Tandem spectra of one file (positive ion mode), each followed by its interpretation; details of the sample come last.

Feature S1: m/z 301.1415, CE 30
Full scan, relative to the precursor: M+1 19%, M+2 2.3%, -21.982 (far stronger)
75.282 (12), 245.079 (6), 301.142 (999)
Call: Best ion formula, uncertain: C16H22NaO4+. A better scan would help confirm this. Elutes at 12.6 min.

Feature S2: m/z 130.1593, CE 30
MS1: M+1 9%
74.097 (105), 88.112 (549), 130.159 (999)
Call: Composition C8H20N+; not identified further. Likely class: Organonitrogen compounds. Confidence 1.00. Elutes at 12.5 min.
Assigned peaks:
130.159 = precursor
88.112 = C5H14N+ loss of C3H6
74.097 = C4H12N+ loss of C4H8

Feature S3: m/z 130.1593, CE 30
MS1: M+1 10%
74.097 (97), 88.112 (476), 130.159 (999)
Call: Composition C8H20N+; not identified further. Likely class: Organonitrogen compounds. Confidence 1.00. Elutes at 12.6 min.
Assigned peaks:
130.159 = precursor
88.112 = C5H14N+ loss of C3H6
74.097 = C4H12N+ loss of C4H8

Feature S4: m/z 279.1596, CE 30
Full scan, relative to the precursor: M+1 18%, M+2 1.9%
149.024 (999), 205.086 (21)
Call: Tentatively Dibutyl phthalate, CCCCOC(=O)c1ccccc1C(=O)OCCCC or a related isomer (C16H22O4, [M+H]+). Likely class: Benzene and substituted derivatives. Confidence 0.61. Elutes at 12.5 min.
Assigned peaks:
149.024 = C8H5O3+
Chance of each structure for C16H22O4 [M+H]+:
Dibutyl phthalate, CCCCOC(=O)c1ccccc1C(=O)OCCCC 48%
Diisobutyl phthalate, CC(C)COC(=O)c1ccccc1C(=O)OCC(C)C 7%
Octyl hydrogen phthalate, CCCCCCCCOC(=O)c1ccccc1C(=O)O 5%
not listed 40%

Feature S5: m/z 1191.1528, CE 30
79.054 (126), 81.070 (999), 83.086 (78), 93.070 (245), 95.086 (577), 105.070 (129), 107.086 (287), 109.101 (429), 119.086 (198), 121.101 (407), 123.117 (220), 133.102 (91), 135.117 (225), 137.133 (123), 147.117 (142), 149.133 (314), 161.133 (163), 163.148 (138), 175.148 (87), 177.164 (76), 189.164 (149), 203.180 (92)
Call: By mass alone: 163.148 C12H19+, 161.133 C12H17+, 149.133 C11H17+, 147.117 C11H15+, 137.133 C10H17+, 135.117 C10H15+, 133.102 C10H13+, 123.117 C9H15+, 121.101 C9H13+, 119.086 C9H11+, 109.101 C8H13+, 107.086 C8H11+, 105.070 C8H9+, 95.086 C7H11+, 93.070 C7H9+, 83.086 C6H11+, 81.070 C6H9+, 79.054 C6H7+. No confident formula. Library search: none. Elutes at 12.4 min.

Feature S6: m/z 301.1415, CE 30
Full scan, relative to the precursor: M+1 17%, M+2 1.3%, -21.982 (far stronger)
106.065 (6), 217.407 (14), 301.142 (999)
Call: Best ion formula, uncertain: C16H22NaO4+. A better scan would help confirm this. Elutes at 12.5 min.

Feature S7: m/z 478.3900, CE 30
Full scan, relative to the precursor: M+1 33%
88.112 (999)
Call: Best ion formula, uncertain: C29H52NO4+. Likely class: Steroids and steroid derivatives. A better scan would help confirm this. Confidence 0.89. Elutes at 12.5 min.
Assigned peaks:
88.112 = C5H14N+

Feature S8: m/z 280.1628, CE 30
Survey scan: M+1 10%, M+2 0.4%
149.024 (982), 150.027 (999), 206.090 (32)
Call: Composition C16H23O4+; not identified further. The selected precursor is its M+1 isotope peak. Elutes at 12.5 min.

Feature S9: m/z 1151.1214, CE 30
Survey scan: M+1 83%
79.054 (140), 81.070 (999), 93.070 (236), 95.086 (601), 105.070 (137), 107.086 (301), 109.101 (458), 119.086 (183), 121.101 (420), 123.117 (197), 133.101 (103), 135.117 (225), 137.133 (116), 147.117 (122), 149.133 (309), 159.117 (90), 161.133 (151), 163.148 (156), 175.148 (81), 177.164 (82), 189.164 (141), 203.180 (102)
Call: By mass alone: 163.148 C12H19+, 161.133 C12H17+, 159.117 C12H15+, 149.133 C11H17+, 147.117 C11H15+, 137.133 C10H17+, 135.117 C10H15+, 133.101 C10H13+, 123.117 C9H15+, 121.101 C9H13+, 119.086 C9H11+, 109.101 C8H13+, 107.086 C8H11+, 105.070 C8H9+, 95.086 C7H11+, 93.070 C7H9+, 81.070 C6H9+, 79.054 C6H7+. No confident formula. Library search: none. Elutes at 12.4 min.

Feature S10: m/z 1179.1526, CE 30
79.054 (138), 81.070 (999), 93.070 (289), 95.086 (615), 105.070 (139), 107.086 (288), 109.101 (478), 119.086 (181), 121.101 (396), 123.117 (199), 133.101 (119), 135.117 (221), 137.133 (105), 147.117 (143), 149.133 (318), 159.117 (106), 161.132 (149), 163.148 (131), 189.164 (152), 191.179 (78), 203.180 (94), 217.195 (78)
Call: By mass alone: 163.148 C12H19+, 161.132 C12H17+, 159.117 C12H15+, 149.133 C11H17+, 147.117 C11H15+, 137.133 C10H17+, 135.117 C10H15+, 133.101 C10H13+, 123.117 C9H15+, 121.101 C9H13+, 119.086 C9H11+, 109.101 C8H13+, 107.086 C8H11+, 105.070 C8H9+, 95.086 C7H11+, 93.070 C7H9+, 81.070 C6H9+, 79.054 C6H7+. No confident formula. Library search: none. Elutes at 12.5 min.

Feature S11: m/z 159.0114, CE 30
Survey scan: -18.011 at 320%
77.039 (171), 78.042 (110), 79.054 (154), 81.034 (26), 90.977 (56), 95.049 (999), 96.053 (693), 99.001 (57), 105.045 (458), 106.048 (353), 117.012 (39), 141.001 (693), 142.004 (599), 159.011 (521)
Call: C6H6O3S, seen as [M+H]+; assigned to Benzenesulfonic acid, O=S(=O)(O)c1ccccc1. Elutes at 12.5 min.

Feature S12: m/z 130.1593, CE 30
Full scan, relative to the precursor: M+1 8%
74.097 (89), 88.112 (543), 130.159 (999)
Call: Composition C8H20N+; not identified further. Likely class: Organonitrogen compounds. Confidence 1.00. Elutes at 12.6 min.
Assigned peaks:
130.159 = precursor
88.112 = C5H14N+ loss of C3H6
74.097 = C4H12N+ loss of C4H8

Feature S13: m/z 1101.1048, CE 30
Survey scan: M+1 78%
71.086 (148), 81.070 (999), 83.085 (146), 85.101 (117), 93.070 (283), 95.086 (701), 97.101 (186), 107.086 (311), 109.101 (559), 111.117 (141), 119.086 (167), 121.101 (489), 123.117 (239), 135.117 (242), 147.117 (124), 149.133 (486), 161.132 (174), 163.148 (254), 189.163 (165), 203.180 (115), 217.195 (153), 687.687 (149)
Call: By mass alone: 163.148 C12H19+, 161.132 C12H17+, 149.133 C11H17+, 147.117 C11H15+, 135.117 C10H15+, 123.117 C9H15+, 121.101 C9H13+, 119.086 C9H11+, 111.117 C8H15+, 109.101 C8H13+, 107.086 C8H11+, 97.101 C7H13+, 95.086 C7H11+, 93.070 C7H9+, 85.101 C6H13+, 83.085 C6H11+, 81.070 C6H9+, 71.086 C5H11+. No confident formula. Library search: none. Elutes at 12.4 min.

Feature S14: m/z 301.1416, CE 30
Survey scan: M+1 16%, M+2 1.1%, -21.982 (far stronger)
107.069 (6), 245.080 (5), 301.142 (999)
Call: Best ion formula, uncertain: C16H22NaO4+. A better scan would help confirm this. Elutes at 12.6 min.

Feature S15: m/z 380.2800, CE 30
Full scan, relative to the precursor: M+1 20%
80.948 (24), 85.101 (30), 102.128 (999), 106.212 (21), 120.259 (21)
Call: Best ion formula, uncertain: C22H38NO4+. Confidence 0.82. Elutes at 12.6 min.
Assigned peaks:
102.128 = C6H16N+

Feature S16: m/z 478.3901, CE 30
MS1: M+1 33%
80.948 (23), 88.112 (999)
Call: Best ion formula, uncertain: C29H52NO4+. Confidence 0.71. Elutes at 12.7 min.
Assigned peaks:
88.112 = C5H14N+

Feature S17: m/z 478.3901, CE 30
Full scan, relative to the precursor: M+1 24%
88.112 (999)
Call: Best ion formula, uncertain: C29H52NO4+. Likely class: Steroids and steroid derivatives. A better scan would help confirm this. Confidence 0.90. Elutes at 12.5 min.
Assigned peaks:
88.112 = C5H14N+

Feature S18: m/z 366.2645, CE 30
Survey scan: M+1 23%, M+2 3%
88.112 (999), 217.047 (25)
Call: Best ion formula, uncertain: C21H36NO4+. Confidence 0.64. Elutes at 12.6 min.
Assigned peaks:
88.112 = C5H14N+

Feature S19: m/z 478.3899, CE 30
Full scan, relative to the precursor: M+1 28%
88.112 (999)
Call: Composition C29H52NO4+; not identified further. Likely class: Steroids and steroid derivatives. A better scan would help confirm this. Confidence 0.90. Elutes at 12.4 min.
Assigned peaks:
88.112 = C5H14N+

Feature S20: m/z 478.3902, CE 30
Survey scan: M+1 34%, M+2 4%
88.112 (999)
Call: Composition C29H52NO4+; not identified further. Likely class: Steroids and steroid derivatives. A better scan would help confirm this. Confidence 0.91. Elutes at 12.6 min.
Assigned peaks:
88.112 = C5H14N+

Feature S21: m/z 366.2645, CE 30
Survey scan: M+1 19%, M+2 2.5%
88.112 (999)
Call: Best ion formula, uncertain: C21H36NO4+. Confidence 0.74. Elutes at 12.4 min.
Assigned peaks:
88.112 = C5H14N+

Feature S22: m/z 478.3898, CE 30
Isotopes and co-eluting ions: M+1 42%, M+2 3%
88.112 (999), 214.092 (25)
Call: Best ion formula, uncertain: C29H52NO4+. Likely class: Steroids and steroid derivatives. Confidence 0.81. Elutes at 12.5 min.
Assigned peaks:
88.112 = C5H14N+

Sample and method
Sample origin: Arabidopsis thaliana
Instrument: Thermo Q Exactive HF hybrid Orbitrap
Method: lipidomics, CSH C18, positive mode
Material: plant tissue
Dataset: Arabidopsis Nit1 knockout metabolomics
Accession: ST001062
